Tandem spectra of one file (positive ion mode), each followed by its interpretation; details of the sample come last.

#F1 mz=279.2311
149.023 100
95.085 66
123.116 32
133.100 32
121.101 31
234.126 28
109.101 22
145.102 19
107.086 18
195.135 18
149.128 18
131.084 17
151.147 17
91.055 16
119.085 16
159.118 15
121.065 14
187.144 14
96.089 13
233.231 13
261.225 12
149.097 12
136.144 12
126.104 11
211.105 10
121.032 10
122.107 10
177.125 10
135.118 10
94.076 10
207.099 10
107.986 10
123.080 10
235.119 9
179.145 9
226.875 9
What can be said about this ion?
Composition C18H31O2+; not identified further. Observed at 11.1 min.

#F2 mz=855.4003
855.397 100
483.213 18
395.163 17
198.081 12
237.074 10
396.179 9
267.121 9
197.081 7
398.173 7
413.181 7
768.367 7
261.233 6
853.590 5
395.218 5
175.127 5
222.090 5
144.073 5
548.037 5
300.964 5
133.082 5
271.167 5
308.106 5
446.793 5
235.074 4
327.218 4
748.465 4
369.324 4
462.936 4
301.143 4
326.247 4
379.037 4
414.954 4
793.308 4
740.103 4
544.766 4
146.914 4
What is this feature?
Ion formula probably C40H64NaO18+. A better scan would help confirm this. Observed at 12.0 min.

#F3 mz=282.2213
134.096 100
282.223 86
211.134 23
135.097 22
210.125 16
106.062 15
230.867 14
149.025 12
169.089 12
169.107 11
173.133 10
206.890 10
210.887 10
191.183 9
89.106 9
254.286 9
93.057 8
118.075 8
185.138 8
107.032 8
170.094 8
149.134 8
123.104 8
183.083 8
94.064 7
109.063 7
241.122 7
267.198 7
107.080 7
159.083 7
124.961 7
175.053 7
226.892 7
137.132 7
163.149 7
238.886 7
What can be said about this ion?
Small ions: 137.132 C10H17+, 134.096 C9H12N+, 94.064 C6H8N+. Candidate ion formulas, none certain: C20H28N+ (33% of fragment height). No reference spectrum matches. Observed at 12.2 min.

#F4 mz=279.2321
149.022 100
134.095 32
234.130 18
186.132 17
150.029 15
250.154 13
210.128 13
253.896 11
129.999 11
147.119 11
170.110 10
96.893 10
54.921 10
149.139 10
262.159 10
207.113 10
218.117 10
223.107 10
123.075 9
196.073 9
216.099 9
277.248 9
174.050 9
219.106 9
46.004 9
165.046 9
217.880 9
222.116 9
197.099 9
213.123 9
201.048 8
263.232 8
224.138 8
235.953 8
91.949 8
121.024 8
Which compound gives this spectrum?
Formula: undetermined. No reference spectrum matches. Observed at 12.3 min.

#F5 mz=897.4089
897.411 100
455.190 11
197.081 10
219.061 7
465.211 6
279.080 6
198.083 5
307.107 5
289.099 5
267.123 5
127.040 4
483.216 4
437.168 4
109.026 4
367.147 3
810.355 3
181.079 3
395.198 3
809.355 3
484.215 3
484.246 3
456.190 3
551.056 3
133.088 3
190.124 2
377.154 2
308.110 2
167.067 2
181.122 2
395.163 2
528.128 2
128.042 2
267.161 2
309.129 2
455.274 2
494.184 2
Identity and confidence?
Ion C42H66NaO19+, likely [M+Na]+ of C42H66O19; structure open. Likely class: Organooxygen compounds. A better scan would help confirm this. (p = 0.82). Observed at 12.7 min.
Peaks:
  109.026: C4H6NaO2+
  167.067: C7H12NaO3+
  181.122: C11H17O2+
  197.081: C10H13O4+
  219.061: C10H12NaO4+
  267.123: C14H19O5+
  279.080: C21H11O+
  309.129: C14H22NaO6+
  367.147: C29H19+
  395.163: C27H23O3+
  455.190: C22H31O10+
  465.211: C24H33O9+
  484.246: C28H36O7+•
  897.411: C42H66NaO19+ precursor
Ranked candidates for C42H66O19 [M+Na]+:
  CC(=O)OC1C(OC(=O)C(C)C)C(COC(=O)C(C)C)OC1(COC(=O)C(C)C)OC1OC(COC(=O)C(C)C)C(OC(=O)C(C)C)C(OC(=O)C(C)C)C1OC(=O)C(C)C, p=0.08
  CC(=O)OCC1OC(OC2OC(COC(=O)C(C)C)C(OC(=O)C(C)C)C(OC(=O)C(C)C)C2OC(=O)C(C)C)C(OC(=O)C(C)C)C(OC(=O)C(C)C)C1OC(=O)C(C)C, p=0.07
  CC(=O)OC1C(COC(=O)C(C)C)OC(OC2OC(COC(=O)C(C)C)C(OC(=O)C(C)C)C(OC(=O)C(C)C)C2OC(=O)C(C)C)C(OC(=O)C(C)C)C1OC(=O)C(C)C, p=0.06
  not listed, p=0.79

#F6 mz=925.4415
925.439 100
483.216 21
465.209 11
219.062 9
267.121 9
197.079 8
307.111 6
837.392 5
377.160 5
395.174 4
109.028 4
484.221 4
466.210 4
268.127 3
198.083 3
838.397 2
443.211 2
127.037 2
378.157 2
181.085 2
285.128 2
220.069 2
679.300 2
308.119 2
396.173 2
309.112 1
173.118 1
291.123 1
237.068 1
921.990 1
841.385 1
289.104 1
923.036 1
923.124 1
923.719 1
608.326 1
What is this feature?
[M+Na]+ of C44H70O19; a weak lead is CC(C)C(=O)OCC1OC(OC2C(COC(=O)C(C)C)OC(OC(=O)C(C)C)C(OC(=O)C(C)C)C2OC(=O)C(C)C)C(OC(=O)C(C)C)C(OC(=O)C(C)C)C1OC(=O)C(C)C or something close to it. (p = 0.51). Observed at 13.2 min.
Peaks:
  109.028: C6H5O2+
  127.037: C4H8NaO3+
  173.118: C9H17O3+
  181.085: C10H13O3+
  197.079: C10H13O4+
  219.062: C10H12NaO4+
  289.104: C14H18NaO5+
  291.123: C16H19O5+
  307.111: C23H15O+
  309.112: C19H17O4+
  377.160: C20H25O7+
  443.211: C18H35O12+
  837.392: C42H61O17+ loss of C2H9NaO2
  841.385: C41H61O18+ loss of C3H9NaO
  925.439: C44H70NaO19+ precursor
Ranked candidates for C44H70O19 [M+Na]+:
  CC(C)C(=O)OCC1OC(OC2(COC(=O)C(C)C)OC(COC(=O)C(C)C)C(OC(=O)C(C)C)C2OC(=O)C(C)C)C(OC(=O)C(C)C)C(OC(=O)C(C)C)C1OC(=O)C(C)C, p=0.24
  CCCC(=O)OCC1OC(OC2C(COC(=O)CCC)OC(COC(=O)CCC)(OC(=O)CCC)C2OC(=O)CCC)C(OC(=O)CCC)C(OC(=O)CCC)C1OC(=O)CCC, p=0.11
  CC(C)C(=O)OCC1OC(OC2C(COC(=O)C(C)C)OC(OC(=O)C(C)C)C(OC(=O)C(C)C)C2OC(=O)C(C)C)C(OC(=O)C(C)C)C(OC(=O)C(C)C)C1OC(=O)C(C)C, p=0.08
  CC(C)C(=O)OCC1OC(OC2OC(COC(=O)C(C)C)C(OC(=O)C(C)C)C(OC(=O)C(C)C)C2OC(=O)C(C)C)C(OC(=O)C(C)C)C(OC(=O)C(C)C)C1OC(=O)C(C)C, p=0.07
  CCCC(=O)OCC1OC(OC2(COC(=O)CCC)OC(COC(=O)CCC)C(OC(=O)CCC)C2OC(=O)CCC)C(OC(=O)CCC)C(OC(=O)CCC)C1OC(=O)CCC, p=0.07
  not listed, p=0.43

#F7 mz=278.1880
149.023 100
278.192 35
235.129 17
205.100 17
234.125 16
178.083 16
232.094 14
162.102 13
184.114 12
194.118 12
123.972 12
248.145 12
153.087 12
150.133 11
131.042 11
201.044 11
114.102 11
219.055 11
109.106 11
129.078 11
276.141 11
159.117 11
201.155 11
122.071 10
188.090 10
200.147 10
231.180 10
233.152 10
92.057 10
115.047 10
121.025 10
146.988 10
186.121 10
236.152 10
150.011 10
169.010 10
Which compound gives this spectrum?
Small ions: 159.117 C12H15+, 114.102 C5H12N3+. Formula: undetermined. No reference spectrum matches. Observed at 13.4 min.

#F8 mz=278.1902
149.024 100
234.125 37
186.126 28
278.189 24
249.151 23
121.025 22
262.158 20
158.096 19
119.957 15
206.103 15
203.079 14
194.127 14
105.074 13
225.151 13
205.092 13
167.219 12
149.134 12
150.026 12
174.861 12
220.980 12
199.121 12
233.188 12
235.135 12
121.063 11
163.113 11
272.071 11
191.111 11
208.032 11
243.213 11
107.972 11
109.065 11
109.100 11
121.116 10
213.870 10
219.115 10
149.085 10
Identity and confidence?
Ion formula probably C20H24N+. A better scan would help confirm this. Some main peaks are unassigned, so the spectrum may be mixed. Observed at 13.5 min.

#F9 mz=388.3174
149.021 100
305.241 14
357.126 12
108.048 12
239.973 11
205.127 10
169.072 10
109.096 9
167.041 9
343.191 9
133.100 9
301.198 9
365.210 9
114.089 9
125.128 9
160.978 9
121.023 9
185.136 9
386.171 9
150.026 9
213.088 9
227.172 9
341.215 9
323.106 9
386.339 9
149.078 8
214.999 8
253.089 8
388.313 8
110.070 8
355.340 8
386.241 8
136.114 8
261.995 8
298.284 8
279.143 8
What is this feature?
Small ions: 133.100 C10H13+, 110.070 C5H8N3+. Formula: undetermined. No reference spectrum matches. Observed at 13.5 min.

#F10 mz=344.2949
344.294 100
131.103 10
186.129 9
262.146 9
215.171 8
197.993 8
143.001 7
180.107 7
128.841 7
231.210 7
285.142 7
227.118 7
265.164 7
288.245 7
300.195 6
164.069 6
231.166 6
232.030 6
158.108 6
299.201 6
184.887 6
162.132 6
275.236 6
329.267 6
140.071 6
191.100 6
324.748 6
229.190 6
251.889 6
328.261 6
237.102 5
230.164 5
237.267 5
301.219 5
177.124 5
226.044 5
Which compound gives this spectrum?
Ion formula probably C23H38NO+. A better scan would help confirm this. Observed at 13.8 min.

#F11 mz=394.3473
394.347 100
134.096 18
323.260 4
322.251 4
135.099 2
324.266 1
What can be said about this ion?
[M+H]+ of C28H43N, probably DODPA, CC(C)(C)CC(C)(C)c1ccc(Nc2ccc(C(C)(C)CC(C)(C)C)cc2)cc1. Likely class: Benzene and substituted derivatives. (p = 0.71). Observed at 14.1 min.
Peaks:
  134.096: C9H12N+
  322.251: C23H32N+ (piece *C(C)(C)c1ccc(Nc2ccc(C(C)(C)CC(C)(C)C)cc2)cc1)
  323.260: C23H33N+•
  324.266: C23H34N+ (piece *C(C)(C)c1ccc(Nc2ccc(C(C)(C)CC(C)(C)C)cc2)cc1)
  394.347: C28H44N+ precursor
Ranked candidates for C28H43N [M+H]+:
  DODPA, CC(C)(C)CC(C)(C)c1ccc(Nc2ccc(C(C)(C)CC(C)(C)C)cc2)cc1, p=0.71
  CCCCCC(C)(C)c1ccc(Nc2ccc(C(C)(C)CCCCC)cc2)cc1, p=0.12
  CCC(C)(C)C(C)(C)c1ccc(Nc2ccc(C(C)(C)C(C)(C)CC)cc2)cc1, p=0.04
  not listed, p=0.13

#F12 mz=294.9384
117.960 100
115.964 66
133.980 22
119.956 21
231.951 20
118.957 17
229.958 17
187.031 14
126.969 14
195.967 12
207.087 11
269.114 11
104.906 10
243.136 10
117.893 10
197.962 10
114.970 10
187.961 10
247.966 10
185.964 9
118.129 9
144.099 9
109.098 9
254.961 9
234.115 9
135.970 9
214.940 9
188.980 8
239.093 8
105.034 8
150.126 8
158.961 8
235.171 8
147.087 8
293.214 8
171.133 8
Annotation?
Likely inorganic or metal-containing ion. (p = 0.65). Observed at 14.5 min.

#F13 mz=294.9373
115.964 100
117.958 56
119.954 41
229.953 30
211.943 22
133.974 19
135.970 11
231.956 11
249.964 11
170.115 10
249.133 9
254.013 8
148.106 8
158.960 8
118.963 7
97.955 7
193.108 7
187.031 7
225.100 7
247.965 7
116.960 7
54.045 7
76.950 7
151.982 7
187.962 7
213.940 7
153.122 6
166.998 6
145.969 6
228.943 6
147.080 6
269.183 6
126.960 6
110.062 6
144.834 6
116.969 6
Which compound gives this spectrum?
Likely inorganic or metal-containing ion. (p = 0.65). Observed at 15.2 min.

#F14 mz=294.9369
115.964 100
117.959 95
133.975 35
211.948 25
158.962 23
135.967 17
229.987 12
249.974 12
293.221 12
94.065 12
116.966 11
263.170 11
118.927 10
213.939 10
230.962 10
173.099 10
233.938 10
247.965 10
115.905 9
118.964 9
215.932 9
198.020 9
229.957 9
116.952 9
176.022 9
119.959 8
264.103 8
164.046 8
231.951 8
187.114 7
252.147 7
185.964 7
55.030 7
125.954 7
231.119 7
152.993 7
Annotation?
Likely inorganic or metal-containing ion. (p = 0.65). Observed at 15.4 min.

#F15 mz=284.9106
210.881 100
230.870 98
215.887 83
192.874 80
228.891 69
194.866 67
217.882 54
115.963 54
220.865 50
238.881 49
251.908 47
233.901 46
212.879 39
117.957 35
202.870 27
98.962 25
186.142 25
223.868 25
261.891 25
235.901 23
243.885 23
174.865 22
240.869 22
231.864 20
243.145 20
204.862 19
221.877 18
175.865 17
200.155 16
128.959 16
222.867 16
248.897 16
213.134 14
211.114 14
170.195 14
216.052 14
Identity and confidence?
Likely inorganic or metal-containing ion. (p = 0.80). Observed at 15.4 min.

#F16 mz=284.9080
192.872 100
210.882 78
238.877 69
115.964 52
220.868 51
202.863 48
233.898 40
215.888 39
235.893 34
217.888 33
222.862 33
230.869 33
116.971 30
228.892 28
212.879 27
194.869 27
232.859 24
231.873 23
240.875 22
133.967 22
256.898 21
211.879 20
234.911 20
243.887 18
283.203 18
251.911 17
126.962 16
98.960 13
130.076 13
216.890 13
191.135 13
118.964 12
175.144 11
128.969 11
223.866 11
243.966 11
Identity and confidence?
Likely inorganic or metal-containing ion. (p = 0.80). Observed at 15.6 min.

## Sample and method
The study covers: Homo sapiens, Rattus norvegicus
Mass spectrometer: maXis
Preparation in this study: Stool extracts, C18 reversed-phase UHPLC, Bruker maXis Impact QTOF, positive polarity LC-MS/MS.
Run details: material: stool; method: C18 RP-UHPLC, positive mode, Bruker maXis Impact
Data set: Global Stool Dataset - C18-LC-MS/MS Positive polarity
Keywords: Stool
